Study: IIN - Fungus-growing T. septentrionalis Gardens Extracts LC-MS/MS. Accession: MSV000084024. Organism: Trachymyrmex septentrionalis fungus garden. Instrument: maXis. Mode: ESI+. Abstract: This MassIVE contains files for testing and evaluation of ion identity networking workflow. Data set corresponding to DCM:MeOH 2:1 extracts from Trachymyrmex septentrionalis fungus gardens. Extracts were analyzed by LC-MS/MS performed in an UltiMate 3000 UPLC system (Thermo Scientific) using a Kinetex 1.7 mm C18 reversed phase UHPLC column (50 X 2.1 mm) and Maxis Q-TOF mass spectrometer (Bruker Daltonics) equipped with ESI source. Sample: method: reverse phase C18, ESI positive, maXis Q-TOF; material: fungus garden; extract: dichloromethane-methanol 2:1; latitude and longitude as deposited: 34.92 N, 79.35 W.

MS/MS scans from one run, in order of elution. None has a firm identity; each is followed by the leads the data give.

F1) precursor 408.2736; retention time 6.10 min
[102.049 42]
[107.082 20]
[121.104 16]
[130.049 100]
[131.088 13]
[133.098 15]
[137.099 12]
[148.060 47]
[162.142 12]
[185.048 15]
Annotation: Likely formula C23H37NO5 ([M+H]+, ion C23H38NO5+). Class: Carboxylic acids and derivatives. (p = 0.89).
Peaks:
- 148.060: C5H10NO4+
- 130.049: C5H8NO3+

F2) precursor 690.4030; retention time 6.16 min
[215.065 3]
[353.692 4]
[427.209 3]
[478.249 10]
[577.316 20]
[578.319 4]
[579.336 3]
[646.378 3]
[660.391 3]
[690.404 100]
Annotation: Tentative composition C33H57N5NaO9+. (p = 0.64).
Candidates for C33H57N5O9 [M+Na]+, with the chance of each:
- Stephensiolide F, CCCCCCC=CCCCC(=O)NC1C(=O)NC(CO)C(=O)NC(CO)C(=O)NC(C(C)C)C(=O)NC(C(C)CC)C(=O)OC1C 19%
- not listed 81%
Peaks:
- 690.404: precursor
- 660.391: C32H55N5NaO8+

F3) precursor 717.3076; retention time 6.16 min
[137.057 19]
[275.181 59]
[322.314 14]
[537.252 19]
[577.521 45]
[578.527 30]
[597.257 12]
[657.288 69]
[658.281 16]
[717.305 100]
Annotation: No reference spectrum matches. No formula scored well. Precursor loses C2H4O2 to 657.288.
